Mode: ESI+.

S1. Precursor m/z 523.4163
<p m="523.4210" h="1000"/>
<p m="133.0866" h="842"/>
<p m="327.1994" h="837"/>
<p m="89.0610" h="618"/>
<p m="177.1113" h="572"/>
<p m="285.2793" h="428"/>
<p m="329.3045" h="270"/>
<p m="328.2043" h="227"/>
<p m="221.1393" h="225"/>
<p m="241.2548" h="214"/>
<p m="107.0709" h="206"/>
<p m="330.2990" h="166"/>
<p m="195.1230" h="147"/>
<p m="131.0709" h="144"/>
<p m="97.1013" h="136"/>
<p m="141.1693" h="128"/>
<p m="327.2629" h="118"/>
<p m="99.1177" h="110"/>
C28H59O8+; most likely C28H58O8 as [M+H]+. No structure assigned. Class: Organooxygen compounds. tR 7.3 min.
Candidates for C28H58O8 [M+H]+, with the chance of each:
- 45% CCCCCCCCCCCCCCOCCOCCOCCOCCOCCOCCOCCO
- 55% none of these
Fragment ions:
- m/z 97.1013 C7H13+
- m/z 99.1177 C7H15+
- m/z 107.0709 C4H11O3+
- m/z 131.0709 C6H11O3+
- m/z 195.1230 C8H19O5+
- m/z 241.2548 C16H33O+
- m/z 285.2793 C18H37O2+
- m/z 327.1994 C14H31O8+
- m/z 329.3045 C20H41O3+
- m/z 523.4210 precursor

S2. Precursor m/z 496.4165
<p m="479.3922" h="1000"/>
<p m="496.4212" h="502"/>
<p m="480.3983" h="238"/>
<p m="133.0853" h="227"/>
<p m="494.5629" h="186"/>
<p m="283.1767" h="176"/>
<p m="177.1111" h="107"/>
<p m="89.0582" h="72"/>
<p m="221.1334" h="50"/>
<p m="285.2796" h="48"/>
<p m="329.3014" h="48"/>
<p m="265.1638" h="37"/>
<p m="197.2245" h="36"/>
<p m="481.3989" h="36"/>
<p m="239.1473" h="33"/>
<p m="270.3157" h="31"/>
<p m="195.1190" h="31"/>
Tentatively 3,6,9,12,15,18-Hexaoxadotriacontan-1-ol, CCCCCCCCCCCCCCOCCOCCOCCOCCOCCOCCO or a related isomer (C26H54O7, [M+NH4]+). Class: Organooxygen compounds. tR 7.3 min.
Candidates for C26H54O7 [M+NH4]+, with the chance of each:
- 64% 3,6,9,12,15,18-Hexaoxadotriacontan-1-ol, CCCCCCCCCCCCCCOCCOCCOCCOCCOCCOCCO
- 36% none of these
Fragment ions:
- m/z 283.1767 C12H27O7+
- m/z 479.3922 C26H55O7+
- m/z 496.4212 precursor

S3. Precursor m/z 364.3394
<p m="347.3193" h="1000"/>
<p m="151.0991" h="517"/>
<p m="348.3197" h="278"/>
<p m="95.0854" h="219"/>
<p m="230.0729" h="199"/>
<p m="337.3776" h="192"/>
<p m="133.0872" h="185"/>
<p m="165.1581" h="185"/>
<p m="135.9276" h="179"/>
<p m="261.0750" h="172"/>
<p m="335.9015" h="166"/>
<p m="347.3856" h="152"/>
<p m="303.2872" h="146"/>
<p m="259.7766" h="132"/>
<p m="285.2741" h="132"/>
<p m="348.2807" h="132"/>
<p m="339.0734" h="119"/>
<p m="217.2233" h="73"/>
Composition C20H46NO4+; not identified further. A better scan would help confirm this. tR 7.4 min.

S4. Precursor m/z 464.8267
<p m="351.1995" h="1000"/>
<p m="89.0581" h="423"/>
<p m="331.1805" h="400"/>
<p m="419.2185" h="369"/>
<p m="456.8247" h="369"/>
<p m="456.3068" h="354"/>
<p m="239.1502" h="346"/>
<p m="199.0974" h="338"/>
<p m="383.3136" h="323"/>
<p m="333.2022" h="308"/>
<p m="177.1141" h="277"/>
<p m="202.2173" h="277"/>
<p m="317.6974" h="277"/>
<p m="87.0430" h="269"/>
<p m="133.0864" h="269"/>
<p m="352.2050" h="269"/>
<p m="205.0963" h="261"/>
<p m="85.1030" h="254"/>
Low-mass fragments fit 89.0581 C4H9O2+, 87.0430 C4H7O2+, 85.1030 C6H13+. Often a marker: 89.0581 (polyethylene glycol unit); isomers are possible. tR 7.5 min.

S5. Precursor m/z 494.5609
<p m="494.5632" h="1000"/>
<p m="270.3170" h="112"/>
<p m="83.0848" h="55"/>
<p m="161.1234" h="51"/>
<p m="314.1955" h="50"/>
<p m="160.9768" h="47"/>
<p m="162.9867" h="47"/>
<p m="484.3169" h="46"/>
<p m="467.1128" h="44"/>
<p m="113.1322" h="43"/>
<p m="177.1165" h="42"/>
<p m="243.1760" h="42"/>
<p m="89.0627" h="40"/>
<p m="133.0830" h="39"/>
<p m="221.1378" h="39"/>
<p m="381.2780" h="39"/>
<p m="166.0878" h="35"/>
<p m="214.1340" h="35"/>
Ion formula probably C34H72N+. A better scan would help confirm this. tR 7.5 min.

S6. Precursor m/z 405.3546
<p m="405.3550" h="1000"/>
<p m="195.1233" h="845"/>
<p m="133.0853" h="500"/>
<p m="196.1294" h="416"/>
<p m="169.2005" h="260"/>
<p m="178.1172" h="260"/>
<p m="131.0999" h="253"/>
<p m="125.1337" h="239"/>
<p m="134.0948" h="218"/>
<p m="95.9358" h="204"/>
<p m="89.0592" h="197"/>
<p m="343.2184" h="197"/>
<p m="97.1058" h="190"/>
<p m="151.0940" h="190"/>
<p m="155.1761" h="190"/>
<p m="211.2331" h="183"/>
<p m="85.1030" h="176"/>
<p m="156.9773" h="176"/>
Ion formula probably C23H49O5+. Some main peaks are unassigned, so the spectrum may be mixed. tR 7.7 min.

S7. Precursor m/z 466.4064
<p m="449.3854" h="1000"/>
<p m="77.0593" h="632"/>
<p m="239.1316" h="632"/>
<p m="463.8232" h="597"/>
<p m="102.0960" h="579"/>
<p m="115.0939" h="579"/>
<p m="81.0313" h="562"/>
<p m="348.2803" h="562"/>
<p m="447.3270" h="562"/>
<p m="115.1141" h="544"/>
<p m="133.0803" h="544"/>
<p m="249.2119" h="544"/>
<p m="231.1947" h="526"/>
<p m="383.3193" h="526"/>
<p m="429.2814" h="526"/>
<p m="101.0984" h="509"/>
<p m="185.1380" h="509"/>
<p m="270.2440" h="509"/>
Ion formula probably C25H56NO6+. A better scan would help confirm this. tR 7.7 min.

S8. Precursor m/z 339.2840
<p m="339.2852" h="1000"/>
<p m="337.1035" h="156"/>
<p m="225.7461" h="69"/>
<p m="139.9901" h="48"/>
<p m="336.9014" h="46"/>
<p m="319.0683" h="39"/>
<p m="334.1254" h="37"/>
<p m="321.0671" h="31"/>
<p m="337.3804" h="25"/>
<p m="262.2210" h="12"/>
Composition C19H40NaO3+; not identified further. Another ion of the same compound would help confirm this. tR 7.7 min.

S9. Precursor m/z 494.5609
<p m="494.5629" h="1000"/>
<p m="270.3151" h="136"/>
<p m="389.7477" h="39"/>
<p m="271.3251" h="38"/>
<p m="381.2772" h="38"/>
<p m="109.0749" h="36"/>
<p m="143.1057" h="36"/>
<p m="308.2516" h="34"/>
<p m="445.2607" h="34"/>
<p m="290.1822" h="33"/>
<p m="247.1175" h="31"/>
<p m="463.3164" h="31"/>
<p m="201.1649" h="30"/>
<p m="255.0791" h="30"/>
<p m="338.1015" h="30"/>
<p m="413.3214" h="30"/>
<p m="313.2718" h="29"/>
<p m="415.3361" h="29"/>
Ion formula probably C34H72N+. A better scan would help confirm this. tR 7.8 min.

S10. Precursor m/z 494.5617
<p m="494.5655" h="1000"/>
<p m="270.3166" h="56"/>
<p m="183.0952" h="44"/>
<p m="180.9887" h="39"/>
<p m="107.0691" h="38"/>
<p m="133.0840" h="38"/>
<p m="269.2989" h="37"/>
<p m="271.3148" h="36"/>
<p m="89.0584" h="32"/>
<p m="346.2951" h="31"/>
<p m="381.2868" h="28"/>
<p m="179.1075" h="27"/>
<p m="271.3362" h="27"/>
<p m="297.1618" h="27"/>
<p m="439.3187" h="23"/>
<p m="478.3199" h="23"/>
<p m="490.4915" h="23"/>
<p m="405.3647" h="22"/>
Ion formula probably C34H72N+. A better scan would help confirm this. tR 7.8 min.

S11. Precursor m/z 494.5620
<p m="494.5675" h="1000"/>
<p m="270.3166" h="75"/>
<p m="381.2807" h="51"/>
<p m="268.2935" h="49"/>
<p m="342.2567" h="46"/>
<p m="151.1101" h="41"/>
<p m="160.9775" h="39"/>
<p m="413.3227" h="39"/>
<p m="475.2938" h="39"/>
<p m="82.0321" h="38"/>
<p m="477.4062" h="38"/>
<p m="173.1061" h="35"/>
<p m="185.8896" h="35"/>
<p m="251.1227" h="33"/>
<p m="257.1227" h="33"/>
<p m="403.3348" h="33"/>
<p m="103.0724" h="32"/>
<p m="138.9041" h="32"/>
Ion formula probably C34H72N+. A better scan would help confirm this. tR 7.9 min.

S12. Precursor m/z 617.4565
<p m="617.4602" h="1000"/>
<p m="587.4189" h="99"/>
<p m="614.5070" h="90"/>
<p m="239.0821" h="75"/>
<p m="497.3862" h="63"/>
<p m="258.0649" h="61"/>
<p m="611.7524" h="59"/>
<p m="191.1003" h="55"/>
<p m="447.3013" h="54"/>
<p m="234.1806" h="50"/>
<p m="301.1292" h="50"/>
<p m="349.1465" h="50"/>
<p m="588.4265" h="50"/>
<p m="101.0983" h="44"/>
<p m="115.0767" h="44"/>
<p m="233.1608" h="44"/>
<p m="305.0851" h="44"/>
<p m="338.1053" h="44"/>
Ion formula probably C32H66NaO9+. Another ion of the same compound would help confirm this. tR 7.9 min.

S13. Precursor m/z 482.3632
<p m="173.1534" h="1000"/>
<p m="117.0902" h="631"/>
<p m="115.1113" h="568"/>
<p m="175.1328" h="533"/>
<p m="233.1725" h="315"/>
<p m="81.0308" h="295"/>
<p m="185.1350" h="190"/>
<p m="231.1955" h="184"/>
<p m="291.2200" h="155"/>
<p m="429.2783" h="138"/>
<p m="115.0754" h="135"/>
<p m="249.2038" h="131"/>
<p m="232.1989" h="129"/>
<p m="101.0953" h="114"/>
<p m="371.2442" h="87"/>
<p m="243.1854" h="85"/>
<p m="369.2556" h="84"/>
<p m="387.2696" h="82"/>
Candidate ion formulas, none certain: C24H53NO6P+, score 0.11. tR 8.0 min.

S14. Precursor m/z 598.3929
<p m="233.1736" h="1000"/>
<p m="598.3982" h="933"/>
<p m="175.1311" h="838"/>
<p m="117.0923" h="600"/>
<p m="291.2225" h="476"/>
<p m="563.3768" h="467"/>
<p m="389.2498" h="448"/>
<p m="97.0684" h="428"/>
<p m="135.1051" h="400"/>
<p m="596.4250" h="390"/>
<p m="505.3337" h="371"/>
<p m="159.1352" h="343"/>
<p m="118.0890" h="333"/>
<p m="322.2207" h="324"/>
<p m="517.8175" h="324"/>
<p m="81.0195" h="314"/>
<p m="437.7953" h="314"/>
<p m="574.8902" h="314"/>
Candidate ion formulas, none certain: C32H56NO9+, score 0.15. tR 8.3 min.

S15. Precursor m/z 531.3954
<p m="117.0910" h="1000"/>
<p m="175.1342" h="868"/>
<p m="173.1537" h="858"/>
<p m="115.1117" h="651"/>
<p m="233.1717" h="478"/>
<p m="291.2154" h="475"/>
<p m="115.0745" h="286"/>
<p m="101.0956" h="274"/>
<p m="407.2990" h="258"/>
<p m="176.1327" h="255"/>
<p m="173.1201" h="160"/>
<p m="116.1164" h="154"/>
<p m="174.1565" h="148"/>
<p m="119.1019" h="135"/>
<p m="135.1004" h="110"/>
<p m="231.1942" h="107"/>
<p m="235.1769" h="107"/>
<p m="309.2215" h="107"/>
Low-mass fragments fit 135.1004 C6H15O3+. tR 8.4 min.

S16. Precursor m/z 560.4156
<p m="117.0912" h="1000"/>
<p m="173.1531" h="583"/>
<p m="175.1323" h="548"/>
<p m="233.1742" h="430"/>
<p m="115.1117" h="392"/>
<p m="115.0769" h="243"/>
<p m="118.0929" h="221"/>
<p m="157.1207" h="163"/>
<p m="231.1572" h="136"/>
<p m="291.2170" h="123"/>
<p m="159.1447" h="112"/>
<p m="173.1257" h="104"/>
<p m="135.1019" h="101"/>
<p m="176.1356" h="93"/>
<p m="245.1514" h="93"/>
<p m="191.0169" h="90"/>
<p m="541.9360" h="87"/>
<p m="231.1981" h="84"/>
Candidate ion formulas, none certain: C30H58NO8+, score 0.37. tR 8.5 min.

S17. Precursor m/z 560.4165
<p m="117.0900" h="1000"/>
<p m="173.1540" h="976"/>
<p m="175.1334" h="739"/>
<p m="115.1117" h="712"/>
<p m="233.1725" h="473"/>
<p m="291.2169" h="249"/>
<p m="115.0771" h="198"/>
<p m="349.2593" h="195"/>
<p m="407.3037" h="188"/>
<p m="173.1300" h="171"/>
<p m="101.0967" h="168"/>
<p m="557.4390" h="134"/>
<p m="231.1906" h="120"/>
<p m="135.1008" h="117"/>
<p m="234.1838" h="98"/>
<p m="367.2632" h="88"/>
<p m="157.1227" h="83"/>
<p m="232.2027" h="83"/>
Low-mass fragments fit 135.1008 C6H15O3+, 115.0771 C6H11O2+. tR 8.5 min.

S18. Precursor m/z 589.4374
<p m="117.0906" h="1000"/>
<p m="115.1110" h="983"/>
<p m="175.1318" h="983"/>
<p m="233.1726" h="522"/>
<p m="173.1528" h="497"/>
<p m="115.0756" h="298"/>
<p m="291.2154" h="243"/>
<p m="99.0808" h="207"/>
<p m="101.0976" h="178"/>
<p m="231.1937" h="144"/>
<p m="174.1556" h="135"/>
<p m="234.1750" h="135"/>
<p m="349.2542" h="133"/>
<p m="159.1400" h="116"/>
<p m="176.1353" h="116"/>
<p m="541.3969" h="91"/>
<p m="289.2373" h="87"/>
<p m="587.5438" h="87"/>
No confident match or formula. tR 8.7 min.

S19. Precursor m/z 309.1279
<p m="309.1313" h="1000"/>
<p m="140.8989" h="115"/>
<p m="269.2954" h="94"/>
Ion formula probably C14H22NaO6+. Another ion of the same compound would help confirm this. tR 9.7 min.

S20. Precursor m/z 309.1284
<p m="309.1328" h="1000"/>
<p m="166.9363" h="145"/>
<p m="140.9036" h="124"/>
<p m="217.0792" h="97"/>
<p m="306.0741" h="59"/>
Ion formula probably C14H22NaO6+. Another ion of the same compound would help confirm this. tR 9.7 min.

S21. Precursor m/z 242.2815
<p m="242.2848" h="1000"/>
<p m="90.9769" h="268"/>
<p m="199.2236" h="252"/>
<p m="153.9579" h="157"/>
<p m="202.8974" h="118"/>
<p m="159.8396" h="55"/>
Ion formula probably C16H36N+. A better scan would help confirm this. tR 10.0 min.

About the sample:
Source: Homo sapiens
MS platform: maXis
Preparation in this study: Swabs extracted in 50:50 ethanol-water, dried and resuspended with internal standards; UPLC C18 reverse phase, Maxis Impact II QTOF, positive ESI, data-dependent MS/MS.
Clinical group: healthy
Material: skin swab, lower back
Method: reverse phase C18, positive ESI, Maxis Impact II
Time: Week 4
Project: Lululemon clothes study
